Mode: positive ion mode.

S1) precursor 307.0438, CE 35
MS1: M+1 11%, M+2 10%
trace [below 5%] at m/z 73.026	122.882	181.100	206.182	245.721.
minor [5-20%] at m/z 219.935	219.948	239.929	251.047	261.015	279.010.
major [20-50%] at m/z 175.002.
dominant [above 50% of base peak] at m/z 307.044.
Losses from the precursor: C5H8O4 to 175.002. Ion formula C10H12KN4O5+; adduct and structure open. This ion alone may not settle the call. RT 8.4 min.

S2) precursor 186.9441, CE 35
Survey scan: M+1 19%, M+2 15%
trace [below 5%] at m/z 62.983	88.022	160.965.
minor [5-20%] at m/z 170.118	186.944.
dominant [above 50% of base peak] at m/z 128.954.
Reads as inorganic or metal-containing ion. Estimated probability 0.80. RT 8.4 min.

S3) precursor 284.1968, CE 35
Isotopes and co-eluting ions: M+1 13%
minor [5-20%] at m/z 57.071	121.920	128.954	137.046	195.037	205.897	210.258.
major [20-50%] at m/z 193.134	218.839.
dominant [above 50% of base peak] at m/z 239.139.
Losses from the precursor: C2H7N to 239.139, C3H9NO2 to 193.134. Best ion formula, uncertain: C14H26N3O3+. A better scan would help confirm this. Estimated probability 0.75. RT 8.4 min.

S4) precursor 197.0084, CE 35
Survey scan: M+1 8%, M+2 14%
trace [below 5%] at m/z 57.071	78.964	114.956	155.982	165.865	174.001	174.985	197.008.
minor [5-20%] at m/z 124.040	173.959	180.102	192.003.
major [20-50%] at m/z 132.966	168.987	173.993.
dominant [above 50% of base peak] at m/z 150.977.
Reads as inorganic or metal-containing ion. Estimated probability 0.80. RT 8.4 min.

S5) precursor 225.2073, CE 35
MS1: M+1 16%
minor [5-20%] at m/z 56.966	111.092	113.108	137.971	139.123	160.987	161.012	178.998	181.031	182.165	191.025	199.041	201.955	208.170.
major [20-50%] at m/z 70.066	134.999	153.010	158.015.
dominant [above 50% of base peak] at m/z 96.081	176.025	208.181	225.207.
Losses from the precursor: NH3 to 208.181. C12H25N4+; most likely C12H24N4 as [M+H]+. No structure assigned. A better scan would help confirm this. Estimated probability 0.84. RT 8.4 min.
Candidates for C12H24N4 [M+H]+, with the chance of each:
  CC1CC2NC(C)NC3NC(C)CC(N1)C23 19%
  5,12-dimethyl-1,4,8,11-tetrazacyclotetradeca-4,11-diene, CC1=NCCNCCC(C)=NCCNCC1 12%
  CC1CC2NC(C)CC3NC(C)CC(N1)N32 5%
  something else 64%

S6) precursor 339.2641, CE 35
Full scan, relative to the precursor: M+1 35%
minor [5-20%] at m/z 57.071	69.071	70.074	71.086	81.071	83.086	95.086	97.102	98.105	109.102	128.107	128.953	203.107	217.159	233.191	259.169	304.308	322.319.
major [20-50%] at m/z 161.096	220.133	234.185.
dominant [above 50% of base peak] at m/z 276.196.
Fragments with one fitting formula: 161.096 C11H13O+, 128.107 C7H14NO+, 97.102 C7H13+, 83.086 C6H11+, 81.071 C6H9+. RT 8.4 min.

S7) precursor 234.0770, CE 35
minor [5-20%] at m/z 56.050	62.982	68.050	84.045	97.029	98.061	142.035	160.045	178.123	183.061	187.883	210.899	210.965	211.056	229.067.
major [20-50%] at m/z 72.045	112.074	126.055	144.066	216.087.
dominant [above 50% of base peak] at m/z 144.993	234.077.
Ion formula C7H17NNaO4S+; adduct and structure open. Likely class: Organic sulfonic acids and derivatives. A better scan would help confirm this. Estimated probability 0.91. The spectrum may be mixed. RT 8.4 min.

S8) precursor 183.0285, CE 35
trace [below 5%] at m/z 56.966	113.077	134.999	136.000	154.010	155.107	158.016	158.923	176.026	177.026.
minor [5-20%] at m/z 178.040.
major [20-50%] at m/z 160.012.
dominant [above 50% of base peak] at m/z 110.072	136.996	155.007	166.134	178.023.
No annotation. RT 8.4 min.

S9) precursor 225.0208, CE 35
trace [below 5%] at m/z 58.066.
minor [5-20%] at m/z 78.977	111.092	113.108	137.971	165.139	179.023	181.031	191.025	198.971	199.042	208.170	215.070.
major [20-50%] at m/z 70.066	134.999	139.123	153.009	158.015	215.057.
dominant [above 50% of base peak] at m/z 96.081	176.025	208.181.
Not annotated. The spectrum may be mixed. RT 8.4 min.

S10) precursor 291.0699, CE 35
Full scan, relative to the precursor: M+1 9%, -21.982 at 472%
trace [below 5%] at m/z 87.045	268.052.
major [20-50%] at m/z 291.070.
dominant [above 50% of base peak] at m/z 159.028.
Losses from the precursor: C5H8O4 to 159.028. Likely Inosine, O=c1nc[nH]c2c1ncn2C1OC(CO)C(O)C1O (C10H12N4O5, [M+Na]+). A better scan would help confirm this. Estimated probability 0.72. RT 8.4 min.
Candidates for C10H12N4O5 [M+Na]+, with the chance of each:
  Inosine, O=c1nc[nH]c2c1ncn2C1OC(CO)C(O)C1O 72%
  O=C1N=CN=C2C1C=NN2C1OC(CO)C(O)C1O 4%
  something else 24%

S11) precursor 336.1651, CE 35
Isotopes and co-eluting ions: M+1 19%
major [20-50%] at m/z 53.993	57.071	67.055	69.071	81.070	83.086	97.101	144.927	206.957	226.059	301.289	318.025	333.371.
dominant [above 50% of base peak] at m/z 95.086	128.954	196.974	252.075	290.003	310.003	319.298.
Best ion formula, uncertain: C14H26NO8+. A better scan would help confirm this. Much of the strong signal is not assigned to this ion. RT 8.4 min.

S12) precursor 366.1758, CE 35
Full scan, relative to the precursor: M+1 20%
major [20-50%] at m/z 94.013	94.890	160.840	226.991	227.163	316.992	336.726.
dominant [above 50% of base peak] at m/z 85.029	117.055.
Fragments with one fitting formula: 117.055 C5H9O3+, 85.029 C4H5O2+. RT 8.5 min.

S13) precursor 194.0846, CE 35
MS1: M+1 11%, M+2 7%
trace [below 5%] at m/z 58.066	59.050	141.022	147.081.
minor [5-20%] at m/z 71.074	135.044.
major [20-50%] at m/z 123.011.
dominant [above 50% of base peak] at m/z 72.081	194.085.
Best ion formula, uncertain: C7H16NO3S+. Estimated probability 0.77. RT 8.5 min.

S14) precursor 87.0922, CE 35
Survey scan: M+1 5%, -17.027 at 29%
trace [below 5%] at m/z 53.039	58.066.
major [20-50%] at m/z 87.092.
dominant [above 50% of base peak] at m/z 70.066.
Losses from the precursor: NH3 to 70.066. C4H11N2+; most likely C4H10N2 as [M+H]+. No structure assigned. Estimated probability 0.87. RT 8.5 min.

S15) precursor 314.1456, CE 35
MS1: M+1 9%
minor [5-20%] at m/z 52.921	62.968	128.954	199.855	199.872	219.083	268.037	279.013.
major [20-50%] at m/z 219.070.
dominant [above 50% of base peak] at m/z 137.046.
Fragments with one fitting formula: 137.046 C5H5N4O+. Tentative formulas, best first: C12H20N5O5+ (27% of fragment height). RT 8.5 min.

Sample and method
Mass spectrometer: Q Exactive
Run details: material: standard mix of compounds in water; method: HILIC positive mode DDA; run type: standard; sample source: Standards; chromatography: HILIC; SeQuant ZIC- pHILIC (150 x 2.1mm,5um)
Study: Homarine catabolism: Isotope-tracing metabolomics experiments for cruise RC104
